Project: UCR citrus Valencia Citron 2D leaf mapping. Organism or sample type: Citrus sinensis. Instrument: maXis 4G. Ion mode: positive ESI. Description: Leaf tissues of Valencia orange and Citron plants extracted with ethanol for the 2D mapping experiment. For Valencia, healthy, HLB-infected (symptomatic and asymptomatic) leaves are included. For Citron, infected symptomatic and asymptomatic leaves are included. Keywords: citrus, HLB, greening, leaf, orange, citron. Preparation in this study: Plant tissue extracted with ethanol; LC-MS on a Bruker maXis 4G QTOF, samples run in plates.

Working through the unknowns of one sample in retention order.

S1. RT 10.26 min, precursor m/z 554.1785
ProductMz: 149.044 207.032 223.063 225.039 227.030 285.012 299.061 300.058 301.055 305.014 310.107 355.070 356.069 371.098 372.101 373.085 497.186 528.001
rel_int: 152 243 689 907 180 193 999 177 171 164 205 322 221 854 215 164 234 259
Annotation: Likely siloxane background ion. A better scan would help confirm this. (p = 0.83)

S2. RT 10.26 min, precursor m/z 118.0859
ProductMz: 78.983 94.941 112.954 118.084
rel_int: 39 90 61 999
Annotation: Tentative composition C5H12NO2+. A better scan would help confirm this.

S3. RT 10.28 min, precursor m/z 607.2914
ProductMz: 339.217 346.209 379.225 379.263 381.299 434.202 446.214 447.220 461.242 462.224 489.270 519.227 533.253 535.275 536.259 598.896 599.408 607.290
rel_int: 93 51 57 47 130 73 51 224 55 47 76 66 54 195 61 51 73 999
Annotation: Tentative composition C36H39N4O5+. A better scan would help confirm this.

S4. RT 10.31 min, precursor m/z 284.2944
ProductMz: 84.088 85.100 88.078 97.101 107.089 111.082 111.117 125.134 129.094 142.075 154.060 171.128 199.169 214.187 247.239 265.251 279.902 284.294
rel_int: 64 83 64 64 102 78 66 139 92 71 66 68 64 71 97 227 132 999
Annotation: Tentative composition C18H38NO+.

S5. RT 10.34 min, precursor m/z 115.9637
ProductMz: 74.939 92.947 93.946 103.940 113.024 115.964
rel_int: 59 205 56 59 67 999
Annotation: Likely inorganic or metal-containing ion. (p = 0.65)

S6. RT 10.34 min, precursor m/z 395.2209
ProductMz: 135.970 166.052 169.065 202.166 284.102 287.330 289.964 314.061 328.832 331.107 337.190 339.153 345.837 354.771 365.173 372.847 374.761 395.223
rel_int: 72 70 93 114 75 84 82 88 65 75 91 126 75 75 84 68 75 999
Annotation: Tentative composition C25H31O4+. A better scan would help confirm this.

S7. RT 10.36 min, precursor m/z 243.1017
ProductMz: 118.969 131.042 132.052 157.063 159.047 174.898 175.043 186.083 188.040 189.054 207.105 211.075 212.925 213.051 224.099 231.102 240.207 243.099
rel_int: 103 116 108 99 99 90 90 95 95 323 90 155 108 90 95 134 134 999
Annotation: Tentative composition C15H15O3+.

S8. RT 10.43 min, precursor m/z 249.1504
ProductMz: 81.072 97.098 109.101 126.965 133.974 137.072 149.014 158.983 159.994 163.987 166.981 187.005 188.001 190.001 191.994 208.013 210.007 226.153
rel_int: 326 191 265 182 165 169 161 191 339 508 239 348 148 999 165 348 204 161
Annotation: No confident match or formula.
